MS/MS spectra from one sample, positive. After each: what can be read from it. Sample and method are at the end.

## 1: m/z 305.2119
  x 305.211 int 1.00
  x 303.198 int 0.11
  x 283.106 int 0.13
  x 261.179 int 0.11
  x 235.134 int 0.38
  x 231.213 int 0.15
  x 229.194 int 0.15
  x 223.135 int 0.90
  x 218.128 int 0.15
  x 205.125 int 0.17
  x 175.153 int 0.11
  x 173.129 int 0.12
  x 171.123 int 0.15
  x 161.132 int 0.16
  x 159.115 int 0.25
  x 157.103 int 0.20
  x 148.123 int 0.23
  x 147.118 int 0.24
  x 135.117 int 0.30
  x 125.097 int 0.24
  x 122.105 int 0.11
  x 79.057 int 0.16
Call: Tentative composition C19H29O3+. Retention 4.5 min.

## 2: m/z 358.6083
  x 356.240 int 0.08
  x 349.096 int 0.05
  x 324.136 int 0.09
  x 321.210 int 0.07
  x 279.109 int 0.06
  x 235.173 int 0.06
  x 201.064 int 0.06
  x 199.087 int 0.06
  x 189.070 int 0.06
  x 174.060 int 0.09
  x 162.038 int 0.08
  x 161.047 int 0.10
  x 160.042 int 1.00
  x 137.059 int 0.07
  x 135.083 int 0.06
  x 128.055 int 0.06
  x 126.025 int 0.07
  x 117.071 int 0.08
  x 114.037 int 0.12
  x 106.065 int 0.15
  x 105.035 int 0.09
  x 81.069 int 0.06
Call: Low-mass fragments fit 117.071 C9H9+, 106.065 C7H8N+, 81.069 C6H9+. Formula: undetermined. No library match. Retention 4.5 min.

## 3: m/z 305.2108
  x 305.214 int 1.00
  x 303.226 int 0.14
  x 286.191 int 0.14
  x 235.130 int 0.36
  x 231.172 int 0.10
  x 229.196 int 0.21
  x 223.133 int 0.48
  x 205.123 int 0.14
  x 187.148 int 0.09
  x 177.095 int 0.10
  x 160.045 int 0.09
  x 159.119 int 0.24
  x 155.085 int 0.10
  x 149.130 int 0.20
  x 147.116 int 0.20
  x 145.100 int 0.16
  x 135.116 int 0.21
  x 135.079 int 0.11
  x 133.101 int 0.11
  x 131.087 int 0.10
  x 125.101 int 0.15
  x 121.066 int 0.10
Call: Low-mass fragments fit 147.116 C11H15+, 145.100 C11H13+, 133.101 C10H13+. Formula: undetermined. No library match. Retention 4.6 min.

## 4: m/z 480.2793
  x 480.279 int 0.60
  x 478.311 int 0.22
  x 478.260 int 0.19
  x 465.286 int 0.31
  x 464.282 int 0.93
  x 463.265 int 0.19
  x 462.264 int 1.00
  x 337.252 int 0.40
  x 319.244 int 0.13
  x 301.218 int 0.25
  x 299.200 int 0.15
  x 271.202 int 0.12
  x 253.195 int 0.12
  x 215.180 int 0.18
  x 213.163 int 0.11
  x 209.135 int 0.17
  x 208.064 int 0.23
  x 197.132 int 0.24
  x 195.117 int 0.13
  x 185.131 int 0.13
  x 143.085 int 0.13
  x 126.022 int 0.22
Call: Tentative composition C26H42NO5S+. Retention 4.6 min.

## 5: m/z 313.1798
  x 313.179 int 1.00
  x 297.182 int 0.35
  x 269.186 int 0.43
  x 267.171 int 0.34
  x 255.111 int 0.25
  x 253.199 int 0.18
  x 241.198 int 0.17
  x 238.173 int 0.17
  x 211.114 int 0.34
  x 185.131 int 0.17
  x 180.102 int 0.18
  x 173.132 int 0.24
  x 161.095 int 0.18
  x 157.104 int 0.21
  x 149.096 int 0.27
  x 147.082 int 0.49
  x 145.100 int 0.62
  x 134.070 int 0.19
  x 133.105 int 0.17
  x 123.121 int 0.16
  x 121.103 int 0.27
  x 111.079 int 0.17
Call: The ion is C20H25O3+. Retention 4.6 min.

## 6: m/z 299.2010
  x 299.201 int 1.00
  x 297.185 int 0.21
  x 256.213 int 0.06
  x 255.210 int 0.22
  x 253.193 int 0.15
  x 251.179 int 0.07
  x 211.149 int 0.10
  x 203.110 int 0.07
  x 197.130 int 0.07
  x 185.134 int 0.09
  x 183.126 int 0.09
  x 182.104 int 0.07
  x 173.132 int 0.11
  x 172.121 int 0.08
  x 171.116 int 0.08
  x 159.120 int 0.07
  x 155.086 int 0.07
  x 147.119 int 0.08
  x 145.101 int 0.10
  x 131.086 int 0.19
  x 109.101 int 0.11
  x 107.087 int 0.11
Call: The ion is C20H27O2+. Retention 4.6 min.

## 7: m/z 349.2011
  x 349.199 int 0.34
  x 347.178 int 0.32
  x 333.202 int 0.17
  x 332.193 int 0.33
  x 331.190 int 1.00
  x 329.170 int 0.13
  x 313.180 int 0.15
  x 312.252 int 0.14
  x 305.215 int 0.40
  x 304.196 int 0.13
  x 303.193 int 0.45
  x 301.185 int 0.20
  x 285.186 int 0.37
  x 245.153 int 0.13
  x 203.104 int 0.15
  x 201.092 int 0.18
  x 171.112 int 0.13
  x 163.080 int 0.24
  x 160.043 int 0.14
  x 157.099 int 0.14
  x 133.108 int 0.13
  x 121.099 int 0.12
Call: Ion C20H29O5+, likely [M+H]+ of C20H28O5; structure open. Retention 4.6 min.

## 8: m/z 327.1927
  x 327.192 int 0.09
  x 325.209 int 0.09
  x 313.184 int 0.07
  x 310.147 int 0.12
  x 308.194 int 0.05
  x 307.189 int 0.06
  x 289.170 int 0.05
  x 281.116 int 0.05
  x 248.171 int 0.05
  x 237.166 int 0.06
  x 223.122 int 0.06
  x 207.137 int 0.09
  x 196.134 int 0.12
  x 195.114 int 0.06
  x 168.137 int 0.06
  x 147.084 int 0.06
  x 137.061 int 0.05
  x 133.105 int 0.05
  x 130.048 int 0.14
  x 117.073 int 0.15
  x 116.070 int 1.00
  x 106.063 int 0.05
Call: Tentative composition C16H27N2O5+. A better scan would help confirm this. (p = 0.62). Retention 4.6 min.
Peak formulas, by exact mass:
- 327.192 C16H27N2O5+ (precursor)
- 223.122 C15H15N2+
- 207.137 C13H19O2+
- 196.134 C11H18NO2+
- 195.114 C10H15N2O2+
- 116.070 C5H10NO2+

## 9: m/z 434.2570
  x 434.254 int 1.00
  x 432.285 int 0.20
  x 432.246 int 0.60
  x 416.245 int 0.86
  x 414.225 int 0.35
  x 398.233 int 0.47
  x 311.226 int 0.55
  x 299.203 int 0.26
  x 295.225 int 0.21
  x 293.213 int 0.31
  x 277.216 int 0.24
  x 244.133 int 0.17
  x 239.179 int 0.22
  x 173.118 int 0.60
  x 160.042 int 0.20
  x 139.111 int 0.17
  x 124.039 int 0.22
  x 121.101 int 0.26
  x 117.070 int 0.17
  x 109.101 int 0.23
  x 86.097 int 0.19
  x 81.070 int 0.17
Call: Low-mass fragments fit 173.118 C9H17O3+, 121.101 C9H13+, 117.070 C9H9+, 109.101 C8H13+, 86.097 C5H12N+, 81.070 C6H9+. Formula: undetermined. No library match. Retention 4.6 min.

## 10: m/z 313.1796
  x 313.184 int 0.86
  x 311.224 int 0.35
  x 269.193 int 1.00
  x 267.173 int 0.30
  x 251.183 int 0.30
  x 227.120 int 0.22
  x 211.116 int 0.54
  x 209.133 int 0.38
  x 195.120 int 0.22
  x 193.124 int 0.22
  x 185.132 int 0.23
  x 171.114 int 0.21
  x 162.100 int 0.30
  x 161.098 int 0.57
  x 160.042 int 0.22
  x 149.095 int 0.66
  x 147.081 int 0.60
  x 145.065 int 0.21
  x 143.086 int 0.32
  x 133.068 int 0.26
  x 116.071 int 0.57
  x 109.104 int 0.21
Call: Losses from the precursor: CH2O2 to 267.173. Low-mass fragments fit 143.086 C11H11+. Formula: undetermined. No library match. Retention 4.6 min.

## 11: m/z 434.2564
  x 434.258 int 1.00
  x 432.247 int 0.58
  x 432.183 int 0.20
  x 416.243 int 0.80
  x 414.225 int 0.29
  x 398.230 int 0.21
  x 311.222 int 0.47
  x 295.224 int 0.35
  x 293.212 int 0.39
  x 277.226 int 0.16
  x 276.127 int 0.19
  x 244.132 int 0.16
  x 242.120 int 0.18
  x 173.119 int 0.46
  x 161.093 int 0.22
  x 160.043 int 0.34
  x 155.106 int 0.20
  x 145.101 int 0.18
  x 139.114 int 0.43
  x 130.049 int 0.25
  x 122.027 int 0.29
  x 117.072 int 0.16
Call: Low-mass fragments fit 145.101 C11H13+. Formula: undetermined. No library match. Retention 4.6 min.

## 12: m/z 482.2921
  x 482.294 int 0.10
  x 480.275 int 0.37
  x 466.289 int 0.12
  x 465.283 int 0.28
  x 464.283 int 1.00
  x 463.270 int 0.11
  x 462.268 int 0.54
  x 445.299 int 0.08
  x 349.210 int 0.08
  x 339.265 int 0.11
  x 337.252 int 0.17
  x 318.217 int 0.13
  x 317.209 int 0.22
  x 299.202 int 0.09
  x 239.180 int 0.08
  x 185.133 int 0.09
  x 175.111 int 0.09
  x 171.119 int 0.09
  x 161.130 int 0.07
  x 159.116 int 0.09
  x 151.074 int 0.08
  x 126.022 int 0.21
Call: Losses from the precursor: H2O to 464.283. Formula: undetermined. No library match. Retention 4.6 min.

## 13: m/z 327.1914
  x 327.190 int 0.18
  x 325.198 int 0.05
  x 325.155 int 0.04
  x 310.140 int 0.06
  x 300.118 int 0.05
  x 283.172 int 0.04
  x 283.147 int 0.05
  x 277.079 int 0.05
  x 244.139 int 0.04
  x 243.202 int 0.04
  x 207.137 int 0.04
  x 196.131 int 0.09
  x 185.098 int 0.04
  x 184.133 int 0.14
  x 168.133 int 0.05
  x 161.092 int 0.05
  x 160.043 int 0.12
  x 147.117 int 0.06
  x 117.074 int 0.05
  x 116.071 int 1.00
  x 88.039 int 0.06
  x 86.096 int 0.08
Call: Tentative composition C19H28NaO3+. Another ion of the same compound would help confirm this. Some main peaks are unassigned, so the spectrum may be mixed. Retention 4.6 min.

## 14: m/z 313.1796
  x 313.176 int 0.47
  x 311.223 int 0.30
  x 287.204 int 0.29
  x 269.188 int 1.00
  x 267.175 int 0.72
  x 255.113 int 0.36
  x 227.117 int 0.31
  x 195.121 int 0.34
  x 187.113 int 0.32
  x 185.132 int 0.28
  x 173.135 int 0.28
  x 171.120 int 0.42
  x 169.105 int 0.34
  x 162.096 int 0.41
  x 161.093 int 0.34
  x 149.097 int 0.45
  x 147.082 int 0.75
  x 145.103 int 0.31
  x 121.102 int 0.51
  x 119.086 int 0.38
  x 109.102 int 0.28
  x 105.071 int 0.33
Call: The ion is C20H25O3+. Retention 4.6 min.

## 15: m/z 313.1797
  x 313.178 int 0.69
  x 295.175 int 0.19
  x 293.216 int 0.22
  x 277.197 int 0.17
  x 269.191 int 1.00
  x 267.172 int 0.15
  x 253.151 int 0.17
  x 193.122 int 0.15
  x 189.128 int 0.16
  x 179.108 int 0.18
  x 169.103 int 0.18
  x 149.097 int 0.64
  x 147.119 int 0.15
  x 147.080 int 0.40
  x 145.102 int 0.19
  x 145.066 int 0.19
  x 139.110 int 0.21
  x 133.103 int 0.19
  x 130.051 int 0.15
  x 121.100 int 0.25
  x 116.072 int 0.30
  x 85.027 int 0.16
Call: Losses from the precursor: CO2 to 269.191. Low-mass fragments fit 149.097 C10H13O+, 145.102 C11H13+. Formula: undetermined. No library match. Retention 4.7 min.

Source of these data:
Organism: Mus musculus
Acquired on: maXis
Study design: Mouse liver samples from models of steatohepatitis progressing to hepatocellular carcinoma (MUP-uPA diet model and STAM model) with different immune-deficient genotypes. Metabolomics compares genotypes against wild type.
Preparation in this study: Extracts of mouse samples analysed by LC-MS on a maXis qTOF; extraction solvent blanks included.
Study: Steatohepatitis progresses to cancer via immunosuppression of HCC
